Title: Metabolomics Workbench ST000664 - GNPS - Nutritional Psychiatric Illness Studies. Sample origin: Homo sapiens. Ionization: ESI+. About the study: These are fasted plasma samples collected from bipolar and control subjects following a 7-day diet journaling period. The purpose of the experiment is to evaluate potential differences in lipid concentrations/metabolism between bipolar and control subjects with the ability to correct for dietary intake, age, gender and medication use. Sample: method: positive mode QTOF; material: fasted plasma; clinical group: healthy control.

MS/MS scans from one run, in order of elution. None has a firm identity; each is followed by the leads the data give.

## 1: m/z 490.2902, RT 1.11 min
strong (>30%): 490.292 [precursor] 431.219 [C19H37NaO7P+ (C3H9N lost)]
medium (5-30%): 104.105
weak (<5%): 473.368 437.363 409.353 146.980 256.975 85.029 [C4H5O2+] 455.343 104.125 323.894 285.242
Result: A weak lead: LPC 14:0, C22H46NO7P, [M+Na]+. (p = 0.51)

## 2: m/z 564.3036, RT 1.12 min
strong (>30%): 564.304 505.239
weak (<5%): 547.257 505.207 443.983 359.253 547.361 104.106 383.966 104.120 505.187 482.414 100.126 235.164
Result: Composition C28H48NNaO7P+; not identified further. This ion alone may not settle the call.

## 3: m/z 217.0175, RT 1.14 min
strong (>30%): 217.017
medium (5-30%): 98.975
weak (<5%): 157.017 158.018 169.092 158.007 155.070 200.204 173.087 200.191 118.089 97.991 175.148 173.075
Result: Reads as metal adduct ion. (p = 0.62)

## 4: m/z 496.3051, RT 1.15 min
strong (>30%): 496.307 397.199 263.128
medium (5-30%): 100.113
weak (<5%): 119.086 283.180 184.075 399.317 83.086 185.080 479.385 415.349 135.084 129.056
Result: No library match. Ranked ion formulas (unconfirmed): C30H42NO5+ (80% of fragment height); C23H47NO8P+ (76% of fragment height). Small ions: 119.086 C9H11+, 100.113 C6H14N+, 83.086 C6H11+.

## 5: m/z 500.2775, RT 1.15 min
strong (>30%): 500.275 [precursor] 359.252
weak (<5%): 457.234 [C23H38O7P+ (C2H5N lost)] 335.929 328.270 482.261 93.074 482.281 91.058
Result: Best ion formula, uncertain: C25H43NO7P+. This scan alone may not settle the call. (p = 0.84)

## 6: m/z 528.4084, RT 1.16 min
strong (>30%): 528.412 [precursor] 511.389 [C26H55O9+ (NH3 lost)]
medium (5-30%): 371.227 [C16H35O9+] 493.382 133.085
weak (<5%): 89.060 [C4H9O2+] 493.407 177.112 [C8H17O4+] 185.189 [C12H25O+] 475.379 273.241 387.238 351.244 475.354
Result: [M+NH4]+ of C26H54O9; a weak lead is CCCCCCCCCCOCCOCCOCCOCCOCCOCCOCCOCCO or something close to it. (p = 0.54).
Chance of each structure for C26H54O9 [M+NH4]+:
CCCCCCCCCCOCCOCCOCCOCCOCCOCCOCCOCCO: 0.54
CC(C)CCCCCCCOCCOCCOCCOCCOCCOCCOCCOCCO: 0.03
not listed: 0.43

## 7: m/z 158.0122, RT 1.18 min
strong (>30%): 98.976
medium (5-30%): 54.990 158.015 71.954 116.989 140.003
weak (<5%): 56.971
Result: Reads as inorganic or metal-containing ion. (p = 0.80)

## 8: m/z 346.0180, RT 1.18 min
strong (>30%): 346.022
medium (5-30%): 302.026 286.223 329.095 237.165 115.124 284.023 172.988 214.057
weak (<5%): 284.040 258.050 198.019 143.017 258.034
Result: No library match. No confident formula. Small ions: 115.124 C6H15N2+.

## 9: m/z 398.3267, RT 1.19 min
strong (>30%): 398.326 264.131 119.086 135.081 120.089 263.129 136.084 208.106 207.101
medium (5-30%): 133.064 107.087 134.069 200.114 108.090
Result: Best ion formula, uncertain: C23H44NO4+.

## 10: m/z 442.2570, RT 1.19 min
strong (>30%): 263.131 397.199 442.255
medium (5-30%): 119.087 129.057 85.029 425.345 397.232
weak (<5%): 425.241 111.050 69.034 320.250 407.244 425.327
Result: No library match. No confident formula. Losses from the precursor: C2H7N to 397.199. Small ions: 119.087 C9H11+, 85.029 C4H5O2+.

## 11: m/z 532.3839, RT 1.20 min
strong (>30%): 532.386 [precursor] 515.357 [C28H51O8+ (NH3 lost)]
medium (5-30%): 403.230 277.215 [C18H29O2+ (*CCOCCOc1ccc(C(C)(C)CC(C)(C)C)cc1)] 233.192 [C16H25O+ (*CCOc1ccc(C(C)(C)CC(C)(C)C)cc1)] 133.088
weak (<5%): 165.091 [C10H13O2+] 89.061 321.236 121.065 [C8H9O+] 177.112 435.372 253.140 209.114
Result: Likely CC(C)(C)CC(C)(C)c1ccc(OCCOCCOCCOCCOCCOCCOCCO)cc1 (C28H50O8, [M+NH4]+). Likely class: Benzene and substituted derivatives. (p = 0.74).
Chance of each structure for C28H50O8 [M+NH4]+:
CC(C)(C)CC(C)(C)c1ccc(OCCOCCOCCOCCOCCOCCOCCO)cc1: 0.74
CCCCCC(C)(C)c1ccc(OCCOCCOCCOCCOCCOCCOCCO)cc1: 0.04
not listed: 0.22

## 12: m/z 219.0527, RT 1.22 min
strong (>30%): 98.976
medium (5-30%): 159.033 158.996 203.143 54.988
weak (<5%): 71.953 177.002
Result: Reads as metal adduct ion. (p = 0.60)

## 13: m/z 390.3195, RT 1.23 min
strong (>30%): 355.285 [C21H39O4+ (H2O + NH3 lost)]
medium (5-30%): 281.248 [C18H33O2+] 373.296 [C21H41O5+ (NH3 lost)] 196.039 195.037 263.237 [C18H31O+]
weak (<5%): 390.320 [precursor] 253.253 299.260 116.967 95.088
Result: Likely formula C21H40O5 ([M+NH4]+, ion C21H44NO5+). (p = 0.99)

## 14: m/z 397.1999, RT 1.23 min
strong (>30%): 397.202 [precursor] 263.129 [C15H19O4+] 135.081 [C9H11O+] 119.086 [C9H11+] 207.101 [C12H15O3+]
medium (5-30%): 133.065 [C9H9O+] 107.086 [C8H11+] 199.112 [C14H15O+] 149.097 [C10H13O+] 171.118 [C13H15+]
weak (<5%): 129.056 [C6H9O3+] 101.024 [C4H5O3+] 145.102 [C11H13+] 157.102 [C12H13+]
Result: Best ion formula, uncertain: C24H29O5+. (p = 0.58).
Chance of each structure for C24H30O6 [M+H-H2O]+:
Dimethyldibenzylidene sorbitol, Cc1ccc(C2OC3COC(c4ccc(C)c(C)c4)OC3C(C(O)CO)O2)cc1C: 0.10
Cc1cc(C)cc(C2OC3COC(c4cc(C)cc(C)c4)OC3C(C(O)CO)O2)c1: 0.03
not listed: 0.87

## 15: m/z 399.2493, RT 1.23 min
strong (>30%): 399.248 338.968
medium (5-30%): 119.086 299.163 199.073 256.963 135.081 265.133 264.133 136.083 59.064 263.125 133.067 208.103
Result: Best ion formula, uncertain: C23H36NaO4+.

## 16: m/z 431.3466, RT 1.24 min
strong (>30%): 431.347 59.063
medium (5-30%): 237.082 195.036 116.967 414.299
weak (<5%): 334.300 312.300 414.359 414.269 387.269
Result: Composition C23H47N2O5+; not identified further. This ion alone may not settle the call. Some main peaks are unassigned, so the spectrum may be mixed.

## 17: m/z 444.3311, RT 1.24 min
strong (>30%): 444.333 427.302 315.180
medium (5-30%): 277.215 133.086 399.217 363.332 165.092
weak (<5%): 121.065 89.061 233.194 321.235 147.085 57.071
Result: Composition C24H46NO6+; not identified further. This scan alone may not settle the call.

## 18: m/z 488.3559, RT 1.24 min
strong (>30%): 488.358 [precursor] 471.330 [C26H47O7+ (NH3 lost)]
medium (5-30%): 359.207 [C18H31O7+ (*c1ccc(OCCOCCOCCOCCOCCOCCO)cc1)] 277.214 233.194 165.092 [C10H13O2+] 133.087
weak (<5%): 121.068 89.060 209.118 [C12H17O3+] 57.072 453.389 147.080 [C10H11O+] 315.172
Result: Likely CC(C)(C)CC(C)(C)c1ccc(OCCOCCOCCOCCOCCOCCO)cc1 (C26H46O7, [M+NH4]+). Likely class: Benzene and substituted derivatives. (p = 0.78).
Chance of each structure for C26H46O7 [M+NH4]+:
CC(C)(C)CC(C)(C)c1ccc(OCCOCCOCCOCCOCCOCCO)cc1: 0.78
not listed: 0.22

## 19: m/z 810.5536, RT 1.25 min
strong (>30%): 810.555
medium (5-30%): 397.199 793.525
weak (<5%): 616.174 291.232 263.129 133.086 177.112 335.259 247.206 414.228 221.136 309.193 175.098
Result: Best ion formula, uncertain: C41H80NO14+. This scan alone may not settle the call.

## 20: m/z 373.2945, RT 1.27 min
strong (>30%): 355.285 [C21H39O4+ (H2O lost)]
medium (5-30%): 281.250 [C18H33O2+ (C3H8O3 lost)] 356.255 276.291 263.245 245.225 [C18H29+] 299.261 [C18H35O3+ (C3H6O2 lost)] 259.261
weak (<5%): 356.107 95.085 [C7H11+] 113.096 [C7H13O+] 97.099 149.131 235.255
Result: A weak lead: MG 18:1;O, C21H40O5, [M+H]+. (p = 0.64)

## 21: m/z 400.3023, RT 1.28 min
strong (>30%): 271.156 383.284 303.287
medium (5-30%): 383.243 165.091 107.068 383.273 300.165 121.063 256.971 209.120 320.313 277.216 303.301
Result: Best ion formula, uncertain: C22H42NO5+. This scan alone may not settle the call.

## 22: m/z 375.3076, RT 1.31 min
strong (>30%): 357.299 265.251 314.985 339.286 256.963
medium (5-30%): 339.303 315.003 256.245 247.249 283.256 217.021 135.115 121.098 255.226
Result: A weak lead: MG 18:0;O, C21H42O5, [M+H]+.

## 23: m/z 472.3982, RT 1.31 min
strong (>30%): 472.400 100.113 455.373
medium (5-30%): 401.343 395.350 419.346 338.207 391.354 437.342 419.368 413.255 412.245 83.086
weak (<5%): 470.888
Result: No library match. Ranked ion formulas (unconfirmed): C27H54NO5+ (47% of fragment height). If C27H54NO5+: main product ions: 455.373 C27H51O5+, 401.343 C27H45O2+, 395.350 C25H47O3+, 83.086 C6H11+. Losses from the precursor: NH3 to 455.373.

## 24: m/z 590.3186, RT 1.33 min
strong (>30%): 590.321 [precursor] 531.249 [C27H41NaO7P+ (C3H9N lost)] 573.399
medium (5-30%): 291.232 447.257 [C29H35O4+] 133.086 247.206 [C17H27O+]
weak (<5%): 396.282 335.260 [C21H35O3+] 104.110 89.061 177.116 209.117 165.089 [C8H14NaO2+]
Result: Likely the lipid LPC 22:6 (C30H50NO7P, [M+Na]+). (p = 0.70)

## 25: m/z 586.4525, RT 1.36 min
strong (>30%): 586.450 [precursor]
medium (5-30%): 569.427 [C29H61O10+ (NH3 lost)] 415.255 [C18H39O10+]
weak (<5%): 133.086 [C6H13O3+] 177.111 89.060 [C4H9O2+] 287.260 [C17H35O3+] 221.135 265.164 [C12H25O6+] 283.162 175.097 265.186 199.206 243.230
Result: [M+NH4]+ of C29H60O10; a weak lead is CCCCCCCCCCCOCCOCCOCCOCCOCCOCCOCCOCCOCCO or something close to it. Likely class: Organooxygen compounds. (p = 0.50).
Chance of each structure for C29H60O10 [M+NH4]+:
CCCCCCCCCCCOCCOCCOCCOCCOCCOCCOCCOCCOCCO: 0.24
CCCCCCCCCC(C)OCCOCCOCCOCCOCCOCCOCCOCCOCCO (in silico): 0.05
not listed: 0.71

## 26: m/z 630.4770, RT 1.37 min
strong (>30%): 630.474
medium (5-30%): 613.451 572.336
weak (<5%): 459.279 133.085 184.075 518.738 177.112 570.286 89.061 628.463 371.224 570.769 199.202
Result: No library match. No confident formula. Losses from the precursor: NH3 to 613.451. Small ions: 89.061 C4H9O2+.

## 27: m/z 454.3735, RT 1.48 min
strong (>30%): 454.374 [precursor] 437.346 [C23H49O7+ (NH3 lost)] 283.177 [C12H27O7+]
medium (5-30%): 89.061 133.086 [C6H13O3+] 177.113 [C8H17O4+]
weak (<5%): 149.024 435.970 393.320 85.102 287.251 243.234 199.207 195.120
Result: [M+NH4]+ of C23H48O7; a weak lead is CCCCCCCCCCCOCCOCCOCCOCCOCCOCCO or something close to it. Likely class: Organooxygen compounds. (p = 0.50).
Chance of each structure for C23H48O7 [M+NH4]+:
CCCCCCCCCCCOCCOCCOCCOCCOCCOCCO: 0.39
CCCCCCCCCC(C)OCCOCCOCCOCCOCCOCCO (in silico): 0.03
not listed: 0.58

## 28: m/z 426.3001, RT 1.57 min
strong (>30%): 426.300 [precursor] 100.113 [C6H14N+]
medium (5-30%): 119.087 [C9H11+] 327.199 103.040 [C4H7O3+] 83.087 [C6H11+]
weak (<5%): 207.102 [C12H15O3+] 409.338 391.291 235.151 55.055 327.293 373.314 133.065
Result: Best ion formula, uncertain: C27H40NO3+. (p = 0.85)

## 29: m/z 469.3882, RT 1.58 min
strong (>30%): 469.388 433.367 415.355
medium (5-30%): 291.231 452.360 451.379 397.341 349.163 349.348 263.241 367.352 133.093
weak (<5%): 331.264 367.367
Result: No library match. No confident formula. Losses from the precursor: H2O to 451.379, 2 H2O to 433.367.
